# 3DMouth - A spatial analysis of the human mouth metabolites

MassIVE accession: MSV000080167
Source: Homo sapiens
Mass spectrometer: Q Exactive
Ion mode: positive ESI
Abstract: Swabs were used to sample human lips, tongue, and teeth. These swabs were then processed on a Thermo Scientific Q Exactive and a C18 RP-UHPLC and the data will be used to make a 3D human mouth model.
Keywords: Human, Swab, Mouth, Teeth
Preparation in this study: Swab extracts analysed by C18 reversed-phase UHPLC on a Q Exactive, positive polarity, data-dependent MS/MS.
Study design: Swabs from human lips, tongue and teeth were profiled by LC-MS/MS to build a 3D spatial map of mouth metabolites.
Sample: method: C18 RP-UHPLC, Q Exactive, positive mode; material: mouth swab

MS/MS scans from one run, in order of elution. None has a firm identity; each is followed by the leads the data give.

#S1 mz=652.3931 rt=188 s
strong (>30%): 103.0757 [C5H11O2+] 147.0470 [C6H11O2S+] 147.1014 [C7H15O3+]
medium (5-30%): 89.0601 [C4H9O2+] 95.0163 [C2H7O2S+] 117.0910 [C6H13O2+] 121.0316 [C4H9O2S+] 165.0576 191.0732 235.0992 [C10H19O4S+]
weak (<5%): 87.0445 [C4H7O2+] 104.0789
Interpretation: Tentative composition C28H62NO13S+.

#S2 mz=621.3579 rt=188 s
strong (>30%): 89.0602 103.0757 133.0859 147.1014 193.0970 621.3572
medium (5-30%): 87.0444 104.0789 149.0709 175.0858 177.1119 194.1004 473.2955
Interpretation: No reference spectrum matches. No formula scored well. Low-mass fragments fit 89.0602 C4H9O2+, 87.0444 C4H7O2+. Commonly read as 89.0602 (polyethylene glycol unit), though other structures fit.

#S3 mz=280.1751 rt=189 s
strong (>30%): 111.0443 [C6H7O2+ loss of C6H19NO4] 129.0546 [C6H9O3+ loss of C6H17NO3] 129.0910 [C7H13O2+ loss of C5H13NO4] 157.0858 175.0965 [C8H15O4+ loss of C4H11NO2] 217.1068 [C10H17O5+ loss of C2H9NO] 219.0761
medium (5-30%): 83.0496 [C5H7O+ loss of C7H19NO5] 89.0601 [C4H9O2+ loss of C8H17NO4] 101.0600 [C5H9O2+ loss of C7H17NO4] 107.0705 [C4H11O3+ loss of C8H15NO3] 112.0476 155.0701 158.0891 173.0807 175.0501 193.0969 201.1120 [C10H17O4+ loss of C2H9NO2] 218.1102 220.0797 237.0866 263.1485 [C12H23O6+ loss of NH3]
Interpretation: Ion C12H26NO6+, likely [M+NH4]+ of C12H22O6; structure open.
Chance of each structure for C12H22O6 [M+NH4]+: CCOC(=O)CCCCC(=O)OCCOCCO (in silico), p=18%; something else, p=82%

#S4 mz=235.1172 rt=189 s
strong (>30%): 101.0600 [C5H9O2+ loss of C5H10O4] 111.0442 [C6H7O2+ loss of C4H12O4] 129.0546 [C6H9O3+ loss of C4H10O3] 155.0701 173.0807 [C8H13O4+ loss of C2H6O2] 217.1067 [C10H17O5+ loss of H2O]
medium (5-30%): 83.0496 [C5H7O+ loss of C5H12O5] 89.0601 [C4H9O2+ loss of C6H10O4] 107.0705 [C4H11O3+ loss of C6H8O3] 147.0650 [C6H11O4+ loss of C4H8O2] 156.0734 174.0840 199.0961 [C10H15O4+ loss of 2 H2O] 218.1101
weak (<5%): 112.0475
Interpretation: Tentatively 6-[2-(2-hydroxyethoxy)ethoxy]-6-oxohexanoic acid, O=C(O)CCCCC(=O)OCCOCCO or a related isomer (C10H18O6, [M+H]+). Likely class: Hydroxy acids and derivatives.
Chance of each structure for C10H18O6 [M+H]+: 6-[2-(2-hydroxyethoxy)ethoxy]-6-oxohexanoic acid, O=C(O)CCCCC(=O)OCCOCCO, p=33%; bis(2-hydroxyethyl) hexanedioate, O=C(CCCCC(=O)OCCO)OCCO, p=18%; something else, p=49%

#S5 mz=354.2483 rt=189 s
strong (>30%): 87.0445 [C4H7O2+] 103.0757 [C5H11O2+] 147.1014 [C7H15O3+]
medium (5-30%): 85.0653 [C5H9O+] 89.0601 [C4H9O2+] 104.0790 129.0910 [C7H13O2+] 133.0858 [C6H13O3+] 173.1171 [C9H17O3+ loss of C7H19NO4] 354.2480 [C16H36NO7+ (precursor)]
weak (<5%): 337.2215 [C16H33O7+ loss of NH3]
Interpretation: Ion C16H36NO7+, likely [M+NH4]+ of C16H32O7; structure open. Likely class: Organooxygen compounds.

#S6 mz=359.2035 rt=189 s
strong (>30%): 359.2035 [C16H32NaO7+ (precursor)]
medium (5-30%): 317.1566 [C13H26NaO7+ loss of C3H6]
weak (<5%): 318.1600
Interpretation: Ion C16H32NaO7+, likely [M+Na]+ of C16H32O7; structure open. This scan alone may not settle the call.
Chance of each structure for C16H32O7 [M+Na]+: C=CCOCCOCCOCCOCCOCCOCCOC, p=20%; something else, p=80%

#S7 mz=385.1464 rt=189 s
strong (>30%): 385.1464 [C16H26NaO9+ (precursor)]
weak (<5%): 89.0602 [C4H9O2+] 103.0756 [C5H11O2+] 257.1028 [C12H17O6+ loss of C4H9NaO3] 259.0753
Interpretation: Tentatively O=C(O)CCCCC(=O)OCCOCCOC(=O)CCCCC(=O)O (C16H26O9, [M+Na]+). Likely class: Carboxylic acids and derivatives. Another ion of the same compound would help confirm this.

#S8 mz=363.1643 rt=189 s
strong (>30%): 155.0701 173.0807 [C8H13O4+ loss of C8H14O5] 217.1068 [C10H17O5+ loss of C6H10O4]
medium (5-30%): 101.0600 [C5H9O2+] 111.0442 [C6H7O2+] 129.0546 [C6H9O3+] 174.0840 218.1101
Interpretation: Tentatively O=C(O)CCCCC(=O)OCCOCCOC(=O)CCCCC(=O)O (C16H26O9, [M+H]+). Likely class: Carboxylic acids and derivatives.
Chance of each structure for C16H26O9 [M+H]+: O=C(O)CCCCC(=O)OCCOCCOC(=O)CCCCC(=O)O, p=57%; something else, p=43%

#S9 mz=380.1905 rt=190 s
strong (>30%): 173.0806 [C8H13O4+ from *CCOC(=O)CCCCC(=O)O] 217.1067 [C10H17O5+ from *CCOCCOC(=O)CCCCC(=O)O]
medium (5-30%): 101.0600 [C5H9O2+ from *CCCCC(=O)O] 111.0442 [C6H7O2+] 129.0546 [C6H9O3+ from *C(=O)CCCCC(=O)O] 155.0700 174.0840 218.1101 235.1171 [C10H19O6+ from *OCCOCCOC(=O)CCCCC(=O)O] 345.1538 [C16H25O8+ loss of H2O + NH3]
weak (<5%): 273.0639
Interpretation: [M+NH4]+ of C16H26O9, probably O=C(O)CCCCC(=O)OCCOCCOC(=O)CCCCC(=O)O. Likely class: Carboxylic acids and derivatives.
Chance of each structure for C16H26O9 [M+NH4]+: O=C(O)CCCCC(=O)OCCOCCOC(=O)CCCCC(=O)O, p=78%; something else, p=22%

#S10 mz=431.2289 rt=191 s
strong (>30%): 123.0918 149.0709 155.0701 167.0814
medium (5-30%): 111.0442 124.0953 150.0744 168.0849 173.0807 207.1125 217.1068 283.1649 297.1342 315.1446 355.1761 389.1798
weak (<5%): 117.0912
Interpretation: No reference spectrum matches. Ranked ion formulas (unconfirmed): C22H31N4O5+, score 0.20. Low-mass fragments fit 123.0918 C7H11N2+.

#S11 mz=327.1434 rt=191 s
strong (>30%): 111.0443 [C6H7O2+] 155.0701 173.0807 [C8H13O4+ loss of C6H11NaO3]
medium (5-30%): 83.0497 [C5H7O+] 89.0602 [C4H9O2+] 101.0600 [C5H9O2+] 103.0757 [C5H11O2+] 129.0547 [C6H9O3+ loss of C8H15NaO4] 133.0858 [C6H13O3+ loss of C8H11NaO4] 156.0735 174.0841 217.1068 [C10H17O5+ loss of C4H7NaO2] 327.1414 [C14H24NaO7+ (precursor)]
Interpretation: Tentative composition C14H24NaO7+. Another ion of the same compound would help confirm this.

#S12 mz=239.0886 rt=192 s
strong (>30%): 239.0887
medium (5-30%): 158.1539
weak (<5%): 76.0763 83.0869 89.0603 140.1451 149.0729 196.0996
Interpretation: Ion formula C10H16NaO5+; adduct and structure open. Another ion of the same compound would help confirm this.

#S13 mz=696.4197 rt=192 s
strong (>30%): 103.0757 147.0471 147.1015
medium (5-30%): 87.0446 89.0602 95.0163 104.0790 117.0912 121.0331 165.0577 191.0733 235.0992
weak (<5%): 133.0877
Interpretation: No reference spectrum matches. No formula scored well. Low-mass fragments fit 89.0602 C4H9O2+, 87.0446 C4H7O2+.

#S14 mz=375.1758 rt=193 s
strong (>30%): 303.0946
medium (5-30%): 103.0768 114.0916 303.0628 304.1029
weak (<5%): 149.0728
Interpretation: Tentative composition C20H24N4NaO2+. Another ion of the same compound would help confirm this. Some main peaks are unassigned, so the spectrum may be mixed.

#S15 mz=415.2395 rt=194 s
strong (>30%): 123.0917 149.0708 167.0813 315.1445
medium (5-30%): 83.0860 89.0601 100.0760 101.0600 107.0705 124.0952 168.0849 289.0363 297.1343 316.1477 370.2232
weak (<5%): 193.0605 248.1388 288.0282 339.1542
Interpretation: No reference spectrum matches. Ranked ion formulas (unconfirmed): C19H32N6NaO3+, score 0.23. Low-mass fragments fit 123.0917 C7H11N2+, 107.0705 C4H11O3+, 89.0601 C4H9O2+, 83.0860 C6H11+.

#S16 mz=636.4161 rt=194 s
strong (>30%): 103.0757 [C5H11O2+] 147.1014 [C7H15O3+]
medium (5-30%): 89.0601 [C4H9O2+] 104.0790 133.0859 [C6H13O3+] 636.4158 [C28H62NO14+ (precursor)]
weak (<5%): 117.0911 [C6H13O2+]
Interpretation: Ion C28H62NO14+, likely [M+NH4]+ of C28H58O14; structure open. Likely class: Organooxygen compounds.
Chance of each structure for C28H58O14 [M+NH4]+: COCCOCCOCCOCCOCCOCCOCCOCCOCCOCCOCCOCCOCCOC, p=49%; something else, p=51%

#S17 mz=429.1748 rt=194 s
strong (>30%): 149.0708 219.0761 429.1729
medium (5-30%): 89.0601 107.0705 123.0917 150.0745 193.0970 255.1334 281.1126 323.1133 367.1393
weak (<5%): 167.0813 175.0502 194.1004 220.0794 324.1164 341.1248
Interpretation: Ion formula C18H30NaO10+; adduct and structure open. Another ion of the same compound would help confirm this.

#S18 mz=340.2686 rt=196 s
strong (>30%): 89.0602 [C4H9O2+] 103.0757 [C5H11O2+]
medium (5-30%): 87.0445 [C4H7O2+] 133.0860 [C6H13O3+] 147.1015 [C7H15O3+ loss of C9H23NO3] 149.0710 177.1122 [C8H17O4+ loss of C8H21NO2] 193.0972 243.0707 340.2691 [C16H38NO6+ (precursor)]
weak (<5%): 123.0917
Interpretation: Ion C16H38NO6+, likely [M+NH4]+ of C16H34O6; structure open.
Chance of each structure for C16H34O6 [M+NH4]+: CCCCCOCCOCCOCCOCCOCCOC, p=14%; CC(C)OCCOCCOCCOCCOCCOC(C)C, p=5%; CCC(C)COCCOCCOCCOCCOCCOC, p=4%; something else, p=77%

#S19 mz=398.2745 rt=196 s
strong (>30%): 87.0445 [C4H7O2+] 103.0757 [C5H11O2+] 147.1014 [C7H15O3+]
medium (5-30%): 85.0653 [C5H9O+] 89.0602 [C4H9O2+] 104.0790 117.0911 [C6H13O2+] 129.0910 [C7H13O2+] 133.0859 [C6H13O3+] 173.1171 [C9H17O3+] 398.2743 [C18H40NO8+ (precursor)]
weak (<5%): 381.2479 [C18H37O8+ loss of NH3]
Interpretation: Tentatively C=CCOCCOCCOCCOCCOCCOCCOCCOC (C18H36O8, [M+NH4]+). Likely class: Organooxygen compounds.
Chance of each structure for C18H36O8 [M+NH4]+: C=CCOCCOCCOCCOCCOCCOCCOCCOC, p=69%; something else, p=31%

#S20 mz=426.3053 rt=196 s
strong (>30%): 103.0757 [C5H11O2+] 158.1175 [C8H16NO2+] 426.3057 [C20H44NO8+ (precursor)]
medium (5-30%): 85.0653 [C5H9O+] 87.0446 [C4H7O2+] 89.0602 [C4H9O2+] 111.0442 [C6H7O2+] 114.0915 [C6H12NO+] 129.0910 [C7H13O2+] 133.0859 [C6H13O3+] 147.1015 [C7H15O3+] 155.0701 156.0757 159.1214 173.0809 [C8H13O4+] 173.1171 [C9H17O3+] 174.0843 217.1068 [C10H17O5+] 330.1914
weak (<5%): 112.1123 [C7H14N+] 129.0547 [C6H9O3+] 330.6922
Interpretation: Tentative composition C20H44NO8+. Another ion of the same compound would help confirm this.

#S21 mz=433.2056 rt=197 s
strong (>30%): 155.0701
medium (5-30%): 83.0496 [C5H7O+] 111.0442 [C6H7O2+] 129.0546 [C6H9O3+] 156.0734 173.0807 [C8H13O4+] 217.1068 [C10H17O5+] 389.1800 [C18H29O9+ loss of C2H4O] 433.2050 [C20H33O10+ (precursor)]
weak (<5%): 127.0753 [C7H11O2+]
Interpretation: Tentatively 1,4,7,14,17,20-hexaoxacyclohexacosane-8,13,21,26-tetrone, O=C1CCCCC(=O)OCCOCCOC(=O)CCCCC(=O)OCCOCCO1 (C20H32O10, [M+H]+). Likely class: Carboxylic acids and derivatives.
Chance of each structure for C20H32O10 [M+H]+: 1,4,7,14,17,20-hexaoxacyclohexacosane-8,13,21,26-tetrone, O=C1CCCCC(=O)OCCOCCOC(=O)CCCCC(=O)OCCOCCO1, p=67%; something else, p=33%

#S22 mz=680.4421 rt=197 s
strong (>30%): 103.0757 [C5H11O2+] 147.1014 [C7H15O3+]
medium (5-30%): 89.0601 [C4H9O2+] 104.0789 133.0859 [C6H13O3+] 680.4420 [C30H66NO15+ (precursor)]
weak (<5%): 117.0911 [C6H13O2+]
Interpretation: Tentatively COCCOCCOCCOCCOCCOCCOCCOCCOCCOCCOCCOCCOCCOCCOC (C30H62O15, [M+NH4]+). Likely class: Organooxygen compounds.
Chance of each structure for C30H62O15 [M+NH4]+: COCCOCCOCCOCCOCCOCCOCCOCCOCCOCCOCCOCCOCCOCCOC, p=60%; something else, p=40%
